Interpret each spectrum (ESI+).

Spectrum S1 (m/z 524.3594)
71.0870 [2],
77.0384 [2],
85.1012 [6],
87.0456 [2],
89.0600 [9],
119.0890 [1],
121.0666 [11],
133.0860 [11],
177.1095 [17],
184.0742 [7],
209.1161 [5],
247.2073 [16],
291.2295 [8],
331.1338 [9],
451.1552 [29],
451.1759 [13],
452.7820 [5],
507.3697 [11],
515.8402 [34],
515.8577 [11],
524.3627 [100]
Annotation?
Small ions: 89.0600 C4H9O2+, 85.1012 C6H13+, 77.0384 C6H5+. Retention 1.2 min.

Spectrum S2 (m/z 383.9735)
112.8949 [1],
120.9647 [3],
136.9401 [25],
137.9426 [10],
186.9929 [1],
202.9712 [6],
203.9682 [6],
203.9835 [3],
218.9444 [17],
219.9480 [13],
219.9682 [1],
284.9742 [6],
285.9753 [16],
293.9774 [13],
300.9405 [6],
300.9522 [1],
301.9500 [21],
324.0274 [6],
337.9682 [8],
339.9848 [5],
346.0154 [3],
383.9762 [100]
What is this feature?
Reads as inorganic or metal-containing ion. Retention 0.4 min.

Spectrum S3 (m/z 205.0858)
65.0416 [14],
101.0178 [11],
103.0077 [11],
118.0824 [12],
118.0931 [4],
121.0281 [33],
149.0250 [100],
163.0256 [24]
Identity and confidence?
The ion is C12H13O3+. A better scan would help confirm this. Some main peaks are unassigned, so the spectrum may be mixed. Retention 1.2 min.

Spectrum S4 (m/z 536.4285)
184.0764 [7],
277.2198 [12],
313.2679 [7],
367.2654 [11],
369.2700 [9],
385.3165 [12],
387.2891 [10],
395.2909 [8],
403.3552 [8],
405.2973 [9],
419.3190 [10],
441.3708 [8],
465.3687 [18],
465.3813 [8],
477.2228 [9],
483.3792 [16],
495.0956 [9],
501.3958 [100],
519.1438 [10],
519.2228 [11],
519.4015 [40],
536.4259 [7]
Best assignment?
Best ion formula, uncertain: C32H58NO5+. A better scan would help confirm this. Retention 1.4 min.

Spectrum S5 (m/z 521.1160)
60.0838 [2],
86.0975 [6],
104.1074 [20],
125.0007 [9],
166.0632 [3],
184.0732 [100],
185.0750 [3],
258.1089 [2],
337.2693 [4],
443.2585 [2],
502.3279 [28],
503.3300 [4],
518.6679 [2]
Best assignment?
Small ions: 104.1074 C5H14NO+, 86.0975 C5H12N+. Retention 1.3 min.

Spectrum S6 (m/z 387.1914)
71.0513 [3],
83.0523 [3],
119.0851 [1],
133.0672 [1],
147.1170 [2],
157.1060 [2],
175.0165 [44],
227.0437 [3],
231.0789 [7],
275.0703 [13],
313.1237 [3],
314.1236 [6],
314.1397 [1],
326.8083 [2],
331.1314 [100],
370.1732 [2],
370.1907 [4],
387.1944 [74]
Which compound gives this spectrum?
Best ion formula, uncertain: C19H32O6P+. Retention 0.7 min.
Annotated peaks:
m/z 175.0165 C6H8O4P+
m/z 231.0789 C10H16O4P+
m/z 275.0703 C11H16O6P+
m/z 331.1314 C15H24O6P+
m/z 387.1944 C19H32O6P+ (precursor)
Structure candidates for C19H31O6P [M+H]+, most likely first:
0.18 CC(C)(C)c1ccc(OP2(=O)OCC(CO)(CO)CO2)c(C(C)(C)C)c1 (in silico)
0.82 none of these

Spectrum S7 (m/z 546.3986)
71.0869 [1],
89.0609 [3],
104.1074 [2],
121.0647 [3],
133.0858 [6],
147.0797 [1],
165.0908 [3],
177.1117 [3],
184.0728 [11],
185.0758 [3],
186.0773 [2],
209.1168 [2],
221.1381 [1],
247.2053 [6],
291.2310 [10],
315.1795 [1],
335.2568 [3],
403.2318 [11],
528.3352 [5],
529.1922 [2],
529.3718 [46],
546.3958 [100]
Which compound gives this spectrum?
Formula candidates: C29H56NO8+, score 0.87. If right, neutral C29H52O8, [M+NH4]+. Assuming C29H56NO8+: peaks explained: 529.3718 C29H53O8+, 403.2318 C20H35O8+, 291.2310 C19H31O2+, 247.2053 C17H27O+, 209.1168 C12H17O3+, 165.0908 C10H13O2+, 121.0647 C8H9O+. Retention 1.4 min.

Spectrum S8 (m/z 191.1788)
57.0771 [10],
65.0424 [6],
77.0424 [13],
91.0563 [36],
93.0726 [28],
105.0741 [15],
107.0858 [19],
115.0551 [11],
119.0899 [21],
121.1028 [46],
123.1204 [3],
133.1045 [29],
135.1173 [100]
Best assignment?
Losses from the precursor: C4H8 to 135.1173. Small ions: 135.1173 C10H15+, 107.0858 C8H11+. Retention 0.8 min.

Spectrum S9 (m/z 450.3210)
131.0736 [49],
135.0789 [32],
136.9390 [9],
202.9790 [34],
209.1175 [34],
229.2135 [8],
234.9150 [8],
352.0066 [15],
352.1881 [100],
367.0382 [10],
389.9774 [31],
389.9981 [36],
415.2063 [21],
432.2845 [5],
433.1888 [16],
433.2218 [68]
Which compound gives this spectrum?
Best ion formula, uncertain: C26H44NO5+. A better scan would help confirm this. Some main peaks are unassigned, so the spectrum may be mixed. Retention 0.5 min.

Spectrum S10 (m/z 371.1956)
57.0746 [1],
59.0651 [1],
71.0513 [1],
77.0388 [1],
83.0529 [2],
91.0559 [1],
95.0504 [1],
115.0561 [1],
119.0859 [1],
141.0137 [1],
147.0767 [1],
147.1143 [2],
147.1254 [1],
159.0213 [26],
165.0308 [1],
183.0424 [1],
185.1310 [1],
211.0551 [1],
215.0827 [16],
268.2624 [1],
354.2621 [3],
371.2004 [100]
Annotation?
Reads as metal adduct ion. Retention 1.3 min.

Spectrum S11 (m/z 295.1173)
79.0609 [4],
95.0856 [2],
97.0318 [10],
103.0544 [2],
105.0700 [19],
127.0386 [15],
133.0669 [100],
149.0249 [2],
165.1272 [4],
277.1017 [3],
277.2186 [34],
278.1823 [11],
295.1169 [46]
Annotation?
The ion is C15H19O6+. A better scan would help confirm this. Some main peaks are unassigned, so the spectrum may be mixed. Retention 0.6 min.

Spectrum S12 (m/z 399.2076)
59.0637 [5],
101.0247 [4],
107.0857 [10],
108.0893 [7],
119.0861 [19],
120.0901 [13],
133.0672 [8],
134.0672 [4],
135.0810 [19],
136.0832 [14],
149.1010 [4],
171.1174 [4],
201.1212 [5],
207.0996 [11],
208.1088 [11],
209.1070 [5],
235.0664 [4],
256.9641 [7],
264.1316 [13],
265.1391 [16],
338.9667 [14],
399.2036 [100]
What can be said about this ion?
Small ions: 171.1174 C13H15+, 119.0861 C9H11+, 107.0857 C8H11+. Retention 1.2 min.

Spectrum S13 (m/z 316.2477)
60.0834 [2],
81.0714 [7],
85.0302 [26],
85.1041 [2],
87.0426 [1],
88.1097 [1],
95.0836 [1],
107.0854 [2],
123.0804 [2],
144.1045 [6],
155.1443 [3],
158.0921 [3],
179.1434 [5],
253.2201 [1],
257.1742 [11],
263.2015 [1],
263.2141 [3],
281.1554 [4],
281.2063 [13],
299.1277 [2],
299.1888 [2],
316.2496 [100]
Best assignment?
The ion is C17H34NO4+. Retention 0.5 min.

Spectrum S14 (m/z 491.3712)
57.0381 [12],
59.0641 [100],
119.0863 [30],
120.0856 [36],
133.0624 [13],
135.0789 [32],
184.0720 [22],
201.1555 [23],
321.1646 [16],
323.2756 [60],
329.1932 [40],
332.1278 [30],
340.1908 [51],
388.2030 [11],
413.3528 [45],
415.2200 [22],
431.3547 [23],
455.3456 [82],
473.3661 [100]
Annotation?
Best ion formula, uncertain: C30H51O5+. Retention 0.9 min.

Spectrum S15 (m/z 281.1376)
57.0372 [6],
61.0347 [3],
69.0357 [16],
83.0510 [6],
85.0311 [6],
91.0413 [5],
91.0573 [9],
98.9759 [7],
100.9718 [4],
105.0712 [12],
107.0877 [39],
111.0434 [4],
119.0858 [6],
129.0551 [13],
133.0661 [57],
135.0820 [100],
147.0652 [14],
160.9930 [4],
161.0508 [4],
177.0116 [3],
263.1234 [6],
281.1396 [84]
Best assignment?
Best ion formula, uncertain: C15H21O5+. A better scan would help confirm this. Retention 0.7 min.

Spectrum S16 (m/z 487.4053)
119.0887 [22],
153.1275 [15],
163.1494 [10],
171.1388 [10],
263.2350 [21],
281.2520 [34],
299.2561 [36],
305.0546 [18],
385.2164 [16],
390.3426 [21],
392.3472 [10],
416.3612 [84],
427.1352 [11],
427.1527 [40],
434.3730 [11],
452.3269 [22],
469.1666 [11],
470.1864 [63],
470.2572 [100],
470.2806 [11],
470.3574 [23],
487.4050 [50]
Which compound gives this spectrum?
Small ions: 171.1388 C10H19O2+, 163.1494 C12H19+. Retention 1.1 min.

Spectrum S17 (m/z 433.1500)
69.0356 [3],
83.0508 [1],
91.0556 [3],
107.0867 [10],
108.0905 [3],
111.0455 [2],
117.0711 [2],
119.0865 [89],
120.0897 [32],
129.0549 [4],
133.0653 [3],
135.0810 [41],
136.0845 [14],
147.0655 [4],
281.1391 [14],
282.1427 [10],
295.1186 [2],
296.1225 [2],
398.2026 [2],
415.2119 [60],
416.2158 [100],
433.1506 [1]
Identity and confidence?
Small ions: 119.0865 C9H11+, 107.0867 C8H11+. Retention 0.7 min.

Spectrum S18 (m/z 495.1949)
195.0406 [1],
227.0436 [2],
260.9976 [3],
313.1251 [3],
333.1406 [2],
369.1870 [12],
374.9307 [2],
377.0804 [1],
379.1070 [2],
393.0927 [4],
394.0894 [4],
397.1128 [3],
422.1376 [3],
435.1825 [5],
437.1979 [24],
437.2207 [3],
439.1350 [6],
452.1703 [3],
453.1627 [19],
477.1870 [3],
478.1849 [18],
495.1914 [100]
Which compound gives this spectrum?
Losses from the precursor: H2O to 477.1870, C4H8 to 439.1350. Retention 0.8 min.

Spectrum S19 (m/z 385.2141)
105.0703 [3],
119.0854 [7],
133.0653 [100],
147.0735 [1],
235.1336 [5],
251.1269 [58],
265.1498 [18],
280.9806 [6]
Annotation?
Small ions: 119.0854 C9H11+. Formula candidates: C19H33N2O4S+, score 0.30. Retention 1.0 min.

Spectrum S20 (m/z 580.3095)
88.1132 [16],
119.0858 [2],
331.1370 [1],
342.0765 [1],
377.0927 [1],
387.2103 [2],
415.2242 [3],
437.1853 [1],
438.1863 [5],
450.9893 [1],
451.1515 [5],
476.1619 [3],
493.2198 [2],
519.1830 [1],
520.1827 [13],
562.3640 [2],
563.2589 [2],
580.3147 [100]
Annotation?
Small ions: 119.0858 C9H11+, 88.1132 C5H14N+. Retention 0.8 min.

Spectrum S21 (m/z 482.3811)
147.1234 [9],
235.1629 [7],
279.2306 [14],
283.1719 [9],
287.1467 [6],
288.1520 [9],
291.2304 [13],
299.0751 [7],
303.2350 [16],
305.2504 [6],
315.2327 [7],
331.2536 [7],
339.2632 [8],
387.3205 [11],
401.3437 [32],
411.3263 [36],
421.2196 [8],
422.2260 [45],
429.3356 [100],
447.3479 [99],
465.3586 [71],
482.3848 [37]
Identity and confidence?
Likely formula C28H48O5 ([M+NH4]+, ion C28H52NO5+). Retention 0.9 min.
Annotated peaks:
m/z 279.2306 C18H31O2+
m/z 291.2304 C19H31O2+
m/z 401.3437 C27H45O2+
m/z 411.3263 C28H43O2+
m/z 429.3356 C28H45O3+
m/z 447.3479 C28H47O4+
m/z 465.3586 C28H49O5+
m/z 482.3848 C28H52NO5+ (precursor)

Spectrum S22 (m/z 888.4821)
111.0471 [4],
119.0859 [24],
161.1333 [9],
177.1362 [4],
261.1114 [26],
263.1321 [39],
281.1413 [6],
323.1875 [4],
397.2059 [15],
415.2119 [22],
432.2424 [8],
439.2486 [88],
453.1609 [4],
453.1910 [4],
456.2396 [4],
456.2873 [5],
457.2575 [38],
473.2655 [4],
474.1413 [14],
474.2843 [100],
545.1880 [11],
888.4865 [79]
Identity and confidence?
Small ions: 161.1333 C12H17+, 119.0859 C9H11+. Retention 1.0 min.

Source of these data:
Organism: Homo sapiens
This injection: time: visit 4; material: plasma; clinical group: metabolic syndrome
Dataset: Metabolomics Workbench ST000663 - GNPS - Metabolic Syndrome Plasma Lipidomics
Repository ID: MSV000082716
